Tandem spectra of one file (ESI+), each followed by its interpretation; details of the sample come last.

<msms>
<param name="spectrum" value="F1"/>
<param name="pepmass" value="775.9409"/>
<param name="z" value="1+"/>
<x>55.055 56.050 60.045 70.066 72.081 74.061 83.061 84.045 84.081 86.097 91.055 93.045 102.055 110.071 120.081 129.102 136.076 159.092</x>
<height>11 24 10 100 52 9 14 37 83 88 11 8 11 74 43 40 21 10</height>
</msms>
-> Fragments with one fitting formula: 159.092 C10H11N2+, 120.081 C8H10N+, 102.055 C4H8NO2+, 93.045 C5H5N2+, 91.055 C7H7+, 86.097 C5H12N+, 84.081 C5H10N+, 84.045 C4H6NO+, 83.061 C4H7N2+, 74.061 C3H8NO+, 72.081 C4H10N+, 70.066 C4H8N+, 60.045 C2H6NO+, 56.050 C3H6N+, 55.055 C4H7+. Retention time: 2.5 min.

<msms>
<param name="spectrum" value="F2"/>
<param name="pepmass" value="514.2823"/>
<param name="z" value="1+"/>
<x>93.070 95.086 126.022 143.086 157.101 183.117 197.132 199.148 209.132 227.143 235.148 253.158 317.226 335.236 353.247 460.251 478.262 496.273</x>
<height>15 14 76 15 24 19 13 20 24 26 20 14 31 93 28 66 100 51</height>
<label>"C7H9+" "C7H11+" "C2H8NO3S+" "C11H11+" "C12H13+" "C14H15+" "C15H17+" "C15H19+" "C16H17+" "C16H19O+" "C18H19+" "C18H21O+" "C24H29+" "C24H31O+" "C24H33O2+" "C26H38NO4S+ loss of 3 H2O" "C26H40NO5S+ loss of 2 H2O" "C26H42NO6S+ loss of H2O"</label>
</msms>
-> Tentatively 7-oxo-taurodeoxycholate, CC(CCC(=O)NCCS(=O)(=O)O)C1CCC2C3C(=O)CC4CC(O)CCC4(C)C3CC(O)C12C (C26H43NO7S, [M+H]+). Class: Steroids and steroid derivatives. Retention time: 2.5 min.
Structure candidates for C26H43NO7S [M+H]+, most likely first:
- 7-oxo-taurodeoxycholate, CC(CCC(=O)NCCS(=O)(=O)O)C1CCC2C3C(=O)CC4CC(O)CCC4(C)C3CC(O)C12C: 0.52
- other: 0.48

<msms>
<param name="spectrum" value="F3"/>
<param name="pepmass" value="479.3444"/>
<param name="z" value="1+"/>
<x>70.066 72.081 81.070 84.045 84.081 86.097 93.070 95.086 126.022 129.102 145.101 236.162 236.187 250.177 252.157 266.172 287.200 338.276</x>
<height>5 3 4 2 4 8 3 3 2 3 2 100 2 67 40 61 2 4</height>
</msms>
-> Fragments with one fitting formula: 86.097 C5H12N+, 70.066 C4H8N+. Retention time: 2.7 min.

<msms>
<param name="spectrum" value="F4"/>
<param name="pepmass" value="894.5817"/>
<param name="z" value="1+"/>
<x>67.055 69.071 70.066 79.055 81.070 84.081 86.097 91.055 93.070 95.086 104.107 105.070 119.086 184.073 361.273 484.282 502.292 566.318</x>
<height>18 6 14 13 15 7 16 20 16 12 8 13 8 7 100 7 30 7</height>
<label>"C5H7+" "C5H9+" "C4H8N+" "C6H7+" "C6H9+" "C5H10N+" "C5H12N+" "C7H7+" "C7H9+" "C7H11+" "C5H14NO+" "C8H9+" "C9H11+" "C5H15NO4P+" "C23H37O3+" "C25H43NO6P+" "" ""</label>
</msms>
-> Tentatively the lipid LPA 18:0 (C21H43O7P, [2M+NH4]+). This ion alone may not settle the call. Retention time: 2.9 min.

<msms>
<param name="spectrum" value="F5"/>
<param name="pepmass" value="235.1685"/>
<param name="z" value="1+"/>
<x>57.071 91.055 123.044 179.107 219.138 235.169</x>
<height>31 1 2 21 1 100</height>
<label>"C4H9+ (*C(C)(C)C)" "" "C7H7O2+" "C11H15O2+ (*c1cc(C=O)cc(C(C)(C)C)c1O)" "" "precursor"</label>
</msms>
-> Likely 3,5-Ditert-butyl-4-hydroxybenzaldehyde, CC(C)(C)c1cc(C=O)cc(C(C)(C)C)c1O (C15H22O2, [M+H]+). Retention time: 3.0 min.
Structure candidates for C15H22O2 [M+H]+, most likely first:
- 3,5-Ditert-butyl-4-hydroxybenzaldehyde, CC(C)(C)c1cc(C=O)cc(C(C)(C)C)c1O: 0.88
- 3,5-Di-tert-butylsalicylaldehyde, CC(C)(C)c1cc(C=O)c(O)c(C(C)(C)C)c1: 0.06
- other: 0.06

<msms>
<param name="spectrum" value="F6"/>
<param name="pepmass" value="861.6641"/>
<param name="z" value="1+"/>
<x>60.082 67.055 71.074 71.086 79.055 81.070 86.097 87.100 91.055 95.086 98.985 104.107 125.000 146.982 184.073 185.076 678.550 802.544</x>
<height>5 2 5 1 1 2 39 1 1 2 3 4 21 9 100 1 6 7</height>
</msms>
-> Fragments with one fitting formula: 86.097 C5H12N+, 60.082 C3H10N+. Retention time: 3.4 min.

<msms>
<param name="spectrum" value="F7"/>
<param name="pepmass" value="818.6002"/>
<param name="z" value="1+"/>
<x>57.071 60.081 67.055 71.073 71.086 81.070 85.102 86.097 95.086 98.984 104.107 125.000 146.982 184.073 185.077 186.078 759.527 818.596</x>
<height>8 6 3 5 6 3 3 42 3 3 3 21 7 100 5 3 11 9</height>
<label>"C4H9+" "C3H10N+" "" "" "C5H11+" "" "" "C5H12N+" "" "" "" "C2H6O4P+" "" "C5H15NO4P+" "" "" "" ""</label>
</msms>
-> Likely formula C48H84NO7P ([M+H]+, ion C48H85NO7P+). Class: Glycerophospholipids. Retention time: 3.4 min.

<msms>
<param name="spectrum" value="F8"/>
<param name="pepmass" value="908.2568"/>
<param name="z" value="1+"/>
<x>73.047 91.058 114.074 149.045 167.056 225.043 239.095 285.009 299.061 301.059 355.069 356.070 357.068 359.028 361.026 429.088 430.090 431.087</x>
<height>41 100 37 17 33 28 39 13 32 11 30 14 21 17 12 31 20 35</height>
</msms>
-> Reads as siloxane background ion. Retention time: 5.3 min.

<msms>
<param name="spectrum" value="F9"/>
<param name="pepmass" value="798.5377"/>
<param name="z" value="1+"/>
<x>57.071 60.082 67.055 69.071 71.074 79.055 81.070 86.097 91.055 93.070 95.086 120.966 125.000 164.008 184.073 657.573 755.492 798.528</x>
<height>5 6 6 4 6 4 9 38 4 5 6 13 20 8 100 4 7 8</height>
<label>"C4H9+" "C3H10N+" "C5H7+" "C5H9+" "" "C6H7+" "C6H9+" "C5H12N+" "C7H7+" "C7H9+" "C7H11+" "" "" "C2H8NNaO4P+" "" "" "" ""</label>
</msms>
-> Best ion formula, uncertain: C45H78NNaO7P+. Class: Glycerophospholipids. This ion alone may not settle the call. Retention time: 5.5 min.

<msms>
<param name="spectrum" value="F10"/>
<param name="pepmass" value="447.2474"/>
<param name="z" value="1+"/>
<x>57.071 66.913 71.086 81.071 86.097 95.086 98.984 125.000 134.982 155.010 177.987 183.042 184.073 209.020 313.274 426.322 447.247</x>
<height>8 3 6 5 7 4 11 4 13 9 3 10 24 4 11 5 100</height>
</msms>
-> Fragments with one fitting formula: 95.086 C7H11+, 86.097 C5H12N+, 81.071 C6H9+, 71.086 C5H11+, 57.071 C4H9+. Retention time: 5.6 min.

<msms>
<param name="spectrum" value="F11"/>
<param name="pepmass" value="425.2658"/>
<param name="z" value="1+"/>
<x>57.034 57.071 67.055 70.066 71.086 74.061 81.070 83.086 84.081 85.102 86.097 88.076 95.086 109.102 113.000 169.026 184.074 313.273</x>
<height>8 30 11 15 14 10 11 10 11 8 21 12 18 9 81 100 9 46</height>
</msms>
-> Fragments with one fitting formula: 109.102 C8H13+, 95.086 C7H11+, 88.076 C4H10NO+, 86.097 C5H12N+, 85.102 C6H13+, 84.081 C5H10N+, 83.086 C6H11+, 81.070 C6H9+, 74.061 C3H8NO+, 71.086 C5H11+, 70.066 C4H8N+, 67.055 C5H7+, 57.071 C4H9+, 57.034 C3H5O+. Retention time: 5.7 min.

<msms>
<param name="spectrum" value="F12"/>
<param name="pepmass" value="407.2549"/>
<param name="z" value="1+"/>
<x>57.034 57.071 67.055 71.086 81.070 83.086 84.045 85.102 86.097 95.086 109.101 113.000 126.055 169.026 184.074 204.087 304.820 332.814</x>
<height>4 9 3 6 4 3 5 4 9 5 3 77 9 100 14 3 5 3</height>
<label>"C3H5O+" "C4H9+" "" "C5H11+" "C6H9+" "" "" "" "" "C7H11+" "" "CH6O4P+" "" "C4H10O5P+" "" "" "" ""</label>
</msms>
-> Likely formula C20H39O6P ([M+H]+, ion C20H40O6P+). Retention time: 5.8 min.
Structure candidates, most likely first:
- CCCCCCCCCCCCCCCC(=O)OCC1COP(=O)(OC)O1 as [M+H]+ (in silico): 0.16
- CCCCCCCCCCCCCCCC(=O)OCC(O)COP(=O)(O)OC as [M+H-H2O]+: 0.09
- other: 0.75

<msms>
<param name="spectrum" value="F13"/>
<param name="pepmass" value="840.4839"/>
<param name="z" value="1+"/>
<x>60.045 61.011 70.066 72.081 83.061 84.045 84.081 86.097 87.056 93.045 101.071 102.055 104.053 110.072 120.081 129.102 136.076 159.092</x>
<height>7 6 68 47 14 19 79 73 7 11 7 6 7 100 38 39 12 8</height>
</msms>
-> Fragments with one fitting formula: 159.092 C10H11N2+, 120.081 C8H10N+, 102.055 C4H8NO2+, 101.071 C4H9N2O+, 93.045 C5H5N2+, 87.056 C3H7N2O+, 86.097 C5H12N+, 84.081 C5H10N+, 84.045 C4H6NO+, 83.061 C4H7N2+, 72.081 C4H10N+, 70.066 C4H8N+, 60.045 C2H6NO+. Retention time: 5.9 min.

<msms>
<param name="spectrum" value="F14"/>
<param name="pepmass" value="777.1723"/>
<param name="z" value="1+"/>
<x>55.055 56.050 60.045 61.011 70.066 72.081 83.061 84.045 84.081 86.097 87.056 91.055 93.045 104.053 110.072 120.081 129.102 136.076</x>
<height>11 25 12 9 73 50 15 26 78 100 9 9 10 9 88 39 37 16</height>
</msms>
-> Fragments with one fitting formula: 120.081 C8H10N+, 93.045 C5H5N2+, 91.055 C7H7+, 87.056 C3H7N2O+, 86.097 C5H12N+, 84.081 C5H10N+, 84.045 C4H6NO+, 83.061 C4H7N2+, 72.081 C4H10N+, 70.066 C4H8N+, 60.045 C2H6NO+, 56.050 C3H6N+, 55.055 C4H7+. Retention time: 5.9 min.

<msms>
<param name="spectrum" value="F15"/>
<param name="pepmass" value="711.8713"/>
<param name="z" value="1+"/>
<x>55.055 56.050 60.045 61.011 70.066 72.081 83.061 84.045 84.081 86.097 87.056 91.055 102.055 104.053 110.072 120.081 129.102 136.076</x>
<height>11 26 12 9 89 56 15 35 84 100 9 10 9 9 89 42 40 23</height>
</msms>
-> Fragments with one fitting formula: 120.081 C8H10N+, 102.055 C4H8NO2+, 91.055 C7H7+, 87.056 C3H7N2O+, 86.097 C5H12N+, 84.081 C5H10N+, 84.045 C4H6NO+, 83.061 C4H7N2+, 72.081 C4H10N+, 70.066 C4H8N+, 60.045 C2H6NO+, 56.050 C3H6N+, 55.055 C4H7+. Retention time: 5.9 min.

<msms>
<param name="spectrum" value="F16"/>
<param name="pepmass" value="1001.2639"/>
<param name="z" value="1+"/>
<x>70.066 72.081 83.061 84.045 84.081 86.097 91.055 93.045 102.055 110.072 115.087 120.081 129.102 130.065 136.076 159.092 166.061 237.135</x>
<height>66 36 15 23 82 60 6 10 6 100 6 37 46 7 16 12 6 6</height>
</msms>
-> Fragments with one fitting formula: 159.092 C10H11N2+, 130.065 C9H8N+, 120.081 C8H10N+, 115.087 C5H11N2O+, 102.055 C4H8NO2+, 93.045 C5H5N2+, 91.055 C7H7+, 86.097 C5H12N+, 84.081 C5H10N+, 84.045 C4H6NO+, 83.061 C4H7N2+, 72.081 C4H10N+, 70.066 C4H8N+. Retention time: 6.0 min.

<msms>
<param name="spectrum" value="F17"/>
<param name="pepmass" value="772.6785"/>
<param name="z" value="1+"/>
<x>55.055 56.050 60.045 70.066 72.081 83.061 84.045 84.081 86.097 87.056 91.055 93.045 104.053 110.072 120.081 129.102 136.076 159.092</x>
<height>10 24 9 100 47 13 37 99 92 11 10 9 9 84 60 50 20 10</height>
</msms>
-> Fragments with one fitting formula: 159.092 C10H11N2+, 120.081 C8H10N+, 93.045 C5H5N2+, 91.055 C7H7+, 87.056 C3H7N2O+, 86.097 C5H12N+, 84.081 C5H10N+, 84.045 C4H6NO+, 83.061 C4H7N2+, 72.081 C4H10N+, 70.066 C4H8N+, 60.045 C2H6NO+, 56.050 C3H6N+, 55.055 C4H7+. Retention time: 6.0 min.

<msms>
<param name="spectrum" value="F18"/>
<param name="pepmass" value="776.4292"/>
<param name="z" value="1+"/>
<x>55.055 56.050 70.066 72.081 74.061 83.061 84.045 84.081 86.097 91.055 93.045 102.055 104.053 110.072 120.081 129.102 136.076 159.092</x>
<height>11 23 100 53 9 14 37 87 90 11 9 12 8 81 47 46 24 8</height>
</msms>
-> Fragments with one fitting formula: 159.092 C10H11N2+, 120.081 C8H10N+, 102.055 C4H8NO2+, 93.045 C5H5N2+, 91.055 C7H7+, 86.097 C5H12N+, 84.081 C5H10N+, 84.045 C4H6NO+, 83.061 C4H7N2+, 74.061 C3H8NO+, 72.081 C4H10N+, 70.066 C4H8N+, 56.050 C3H6N+, 55.055 C4H7+. Retention time: 6.0 min.

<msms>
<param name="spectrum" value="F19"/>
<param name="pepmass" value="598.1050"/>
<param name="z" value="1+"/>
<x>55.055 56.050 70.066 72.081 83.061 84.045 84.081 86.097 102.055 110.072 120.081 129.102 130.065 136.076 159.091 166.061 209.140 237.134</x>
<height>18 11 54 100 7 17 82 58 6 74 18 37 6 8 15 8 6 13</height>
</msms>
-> Fragments with one fitting formula: 159.091 C10H11N2+, 130.065 C9H8N+, 120.081 C8H10N+, 102.055 C4H8NO2+, 86.097 C5H12N+, 84.081 C5H10N+, 84.045 C4H6NO+, 83.061 C4H7N2+, 72.081 C4H10N+, 70.066 C4H8N+, 56.050 C3H6N+, 55.055 C4H7+. Retention time: 6.0 min.

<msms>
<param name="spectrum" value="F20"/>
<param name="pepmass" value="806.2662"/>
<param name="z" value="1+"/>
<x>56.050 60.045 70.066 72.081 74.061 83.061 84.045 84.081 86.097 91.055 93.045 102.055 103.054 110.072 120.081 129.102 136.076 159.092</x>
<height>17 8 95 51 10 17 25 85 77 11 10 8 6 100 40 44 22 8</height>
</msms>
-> Fragments with one fitting formula: 159.092 C10H11N2+, 120.081 C8H10N+, 103.054 C8H7+, 102.055 C4H8NO2+, 93.045 C5H5N2+, 91.055 C7H7+, 86.097 C5H12N+, 84.081 C5H10N+, 84.045 C4H6NO+, 83.061 C4H7N2+, 74.061 C3H8NO+, 72.081 C4H10N+, 70.066 C4H8N+, 60.045 C2H6NO+, 56.050 C3H6N+. Retention time: 6.0 min.

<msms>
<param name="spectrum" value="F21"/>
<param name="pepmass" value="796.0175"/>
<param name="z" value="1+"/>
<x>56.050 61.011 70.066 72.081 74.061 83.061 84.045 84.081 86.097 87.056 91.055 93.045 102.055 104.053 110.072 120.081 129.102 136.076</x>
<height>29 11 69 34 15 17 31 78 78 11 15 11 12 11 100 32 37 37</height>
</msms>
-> Fragments with one fitting formula: 120.081 C8H10N+, 102.055 C4H8NO2+, 93.045 C5H5N2+, 91.055 C7H7+, 87.056 C3H7N2O+, 86.097 C5H12N+, 84.081 C5H10N+, 84.045 C4H6NO+, 83.061 C4H7N2+, 74.061 C3H8NO+, 72.081 C4H10N+, 70.066 C4H8N+, 56.050 C3H6N+. Retention time: 6.0 min.

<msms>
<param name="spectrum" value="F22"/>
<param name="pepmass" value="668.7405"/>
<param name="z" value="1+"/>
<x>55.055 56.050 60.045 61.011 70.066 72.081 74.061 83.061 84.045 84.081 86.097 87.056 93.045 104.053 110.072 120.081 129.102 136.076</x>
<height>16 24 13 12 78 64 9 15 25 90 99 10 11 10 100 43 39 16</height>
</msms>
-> Fragments with one fitting formula: 120.081 C8H10N+, 93.045 C5H5N2+, 87.056 C3H7N2O+, 86.097 C5H12N+, 84.081 C5H10N+, 84.045 C4H6NO+, 83.061 C4H7N2+, 74.061 C3H8NO+, 72.081 C4H10N+, 70.066 C4H8N+, 60.045 C2H6NO+, 56.050 C3H6N+, 55.055 C4H7+. Retention time: 6.0 min.

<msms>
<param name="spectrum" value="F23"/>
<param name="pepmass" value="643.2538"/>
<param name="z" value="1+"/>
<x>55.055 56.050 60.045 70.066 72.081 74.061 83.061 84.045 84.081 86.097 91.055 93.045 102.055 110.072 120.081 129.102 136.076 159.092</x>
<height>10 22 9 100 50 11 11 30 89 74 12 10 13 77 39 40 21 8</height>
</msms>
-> Fragments with one fitting formula: 159.092 C10H11N2+, 120.081 C8H10N+, 102.055 C4H8NO2+, 93.045 C5H5N2+, 91.055 C7H7+, 86.097 C5H12N+, 84.081 C5H10N+, 84.045 C4H6NO+, 83.061 C4H7N2+, 74.061 C3H8NO+, 72.081 C4H10N+, 70.066 C4H8N+, 60.045 C2H6NO+, 56.050 C3H6N+, 55.055 C4H7+. Retention time: 6.0 min.

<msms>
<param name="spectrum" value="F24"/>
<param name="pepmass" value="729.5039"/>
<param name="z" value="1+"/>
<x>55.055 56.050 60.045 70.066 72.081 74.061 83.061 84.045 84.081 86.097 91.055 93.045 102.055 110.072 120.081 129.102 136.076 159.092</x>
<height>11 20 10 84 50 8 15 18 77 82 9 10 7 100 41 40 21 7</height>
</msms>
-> Fragments with one fitting formula: 159.092 C10H11N2+, 120.081 C8H10N+, 102.055 C4H8NO2+, 93.045 C5H5N2+, 91.055 C7H7+, 86.097 C5H12N+, 84.081 C5H10N+, 84.045 C4H6NO+, 83.061 C4H7N2+, 74.061 C3H8NO+, 72.081 C4H10N+, 70.066 C4H8N+, 60.045 C2H6NO+, 56.050 C3H6N+, 55.055 C4H7+. Retention time: 6.1 min.

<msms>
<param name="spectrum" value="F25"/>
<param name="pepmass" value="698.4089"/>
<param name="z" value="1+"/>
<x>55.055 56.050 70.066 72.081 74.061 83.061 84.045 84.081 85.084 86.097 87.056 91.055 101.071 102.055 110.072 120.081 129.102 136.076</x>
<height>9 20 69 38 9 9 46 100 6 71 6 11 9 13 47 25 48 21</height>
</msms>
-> Fragments with one fitting formula: 120.081 C8H10N+, 102.055 C4H8NO2+, 101.071 C4H9N2O+, 91.055 C7H7+, 87.056 C3H7N2O+, 86.097 C5H12N+, 84.081 C5H10N+, 84.045 C4H6NO+, 83.061 C4H7N2+, 74.061 C3H8NO+, 72.081 C4H10N+, 70.066 C4H8N+, 56.050 C3H6N+, 55.055 C4H7+. Retention time: 6.1 min.

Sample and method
Organism or sample type: Golden Syrian hamster
MS platform: Q Exactive Plus
Sample: treatment: no antibiotics; method: C8 column, positive mode, Q Exactive Plus; health: infected with Leishmania donovani; material: gut
Data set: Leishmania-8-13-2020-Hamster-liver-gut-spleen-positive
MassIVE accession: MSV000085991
